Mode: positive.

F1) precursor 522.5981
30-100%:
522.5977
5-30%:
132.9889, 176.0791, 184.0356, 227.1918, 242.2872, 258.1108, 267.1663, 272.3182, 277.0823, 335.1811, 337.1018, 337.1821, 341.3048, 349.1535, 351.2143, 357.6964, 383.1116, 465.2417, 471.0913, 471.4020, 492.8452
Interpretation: Ion formula probably C36H76N+. A better scan would help confirm this. Observed at 109 s.

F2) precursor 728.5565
30-100%:
184.0736, 337.2701 [C19H38NaO3+], 339.2874, 340.2879, 670.4838
5-30%:
86.0940, 97.0996, 120.9699, 121.1011 [C9H13+], 248.2519, 267.2831, 338.2755, 361.2654, 390.2796, 392.2937, 585.5154, 586.5248, 589.5505 [C37H74NaO3+], 590.5522, 681.4761, 725.5391, 728.5569 [C39H80NNaO7P+ (precursor)]
Interpretation: Probably PC O-31:0, C39H80NO7P, as [M+Na]+. This ion alone may not settle the call. Observed at 129 s.

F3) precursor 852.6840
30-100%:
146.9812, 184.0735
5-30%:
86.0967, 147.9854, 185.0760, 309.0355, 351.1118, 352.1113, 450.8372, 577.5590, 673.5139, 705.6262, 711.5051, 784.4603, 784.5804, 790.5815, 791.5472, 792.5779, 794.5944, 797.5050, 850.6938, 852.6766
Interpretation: Ion formula probably C50H95NO7P+. A better scan would help confirm this. Much of the strong signal is not assigned to this ion. Observed at 187 s.

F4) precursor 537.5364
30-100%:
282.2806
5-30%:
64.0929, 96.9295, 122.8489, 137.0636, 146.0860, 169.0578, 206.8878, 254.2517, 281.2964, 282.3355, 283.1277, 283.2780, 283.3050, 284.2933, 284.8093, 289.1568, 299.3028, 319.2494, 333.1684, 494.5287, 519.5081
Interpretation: Ion C34H69N2O2+, likely [M+H]+ of C34H68N2O2; structure open. Observed at 200 s.

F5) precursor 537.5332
30-100%:
282.2780 [C18H36NO+]
5-30%:
106.0632, 136.0899, 167.0139, 169.9814, 216.9221, 222.7698, 254.2575, 271.3118 [C17H39N2+], 279.7322, 281.2991, 283.2799, 284.2818, 299.3051 [C18H39N2O+]
0-5%:
48.9684, 109.0940, 176.0658, 189.0255, 201.0843, 219.1589, 249.1892, 256.2583
Interpretation: Ion C34H69N2O2+, likely [M+H]+ of C34H68N2O2; structure open. Likely class: Fatty Acyls. Observed at 207 s.
Chance of each structure for C34H68N2O2 [M+H]+: N-[2-(hexadecanoylamino)ethyl]hexadecanamide, CCCCCCCCCCCCCCCC(=O)NCCNC(=O)CCCCCCCCCCCCCCC 38%; 2-hexyl-N-[2-(2-hexyldecanoylamino)ethyl]decanamide, CCCCCCCCC(CCCCCC)C(=O)NCCNC(=O)C(CCCCCC)CCCCCCCC 4%; other 58%

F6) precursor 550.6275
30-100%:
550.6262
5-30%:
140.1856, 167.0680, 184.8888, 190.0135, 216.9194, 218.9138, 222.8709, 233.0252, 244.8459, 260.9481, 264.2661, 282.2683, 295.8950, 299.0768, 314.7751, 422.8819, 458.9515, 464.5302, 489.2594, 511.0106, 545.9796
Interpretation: Ion formula probably C38H80N+. Much of the strong signal is not assigned to this ion. Observed at 234 s.

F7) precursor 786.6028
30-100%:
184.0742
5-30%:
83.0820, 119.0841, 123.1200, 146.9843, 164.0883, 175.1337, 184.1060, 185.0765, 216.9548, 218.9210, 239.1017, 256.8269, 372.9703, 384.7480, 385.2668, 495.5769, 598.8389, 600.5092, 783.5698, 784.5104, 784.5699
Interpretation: Ion formula probably C44H85NO8P+. Much of the strong signal is not assigned to this ion. Observed at 236 s.

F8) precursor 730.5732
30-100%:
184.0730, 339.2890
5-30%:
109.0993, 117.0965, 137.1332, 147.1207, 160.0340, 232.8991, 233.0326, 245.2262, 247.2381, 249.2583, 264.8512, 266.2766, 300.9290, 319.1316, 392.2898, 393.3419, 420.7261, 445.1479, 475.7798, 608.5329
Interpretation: Ion formula probably C41H81NO7P+. Much of the strong signal is not assigned to this ion. Observed at 251 s.

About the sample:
MS platform: maXis
Study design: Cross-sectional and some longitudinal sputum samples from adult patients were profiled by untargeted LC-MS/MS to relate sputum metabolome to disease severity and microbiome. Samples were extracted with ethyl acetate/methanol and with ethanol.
Run type: blank
Method: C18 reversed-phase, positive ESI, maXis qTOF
Dataset: Cross Sectional CF Sputum Samples
MassIVE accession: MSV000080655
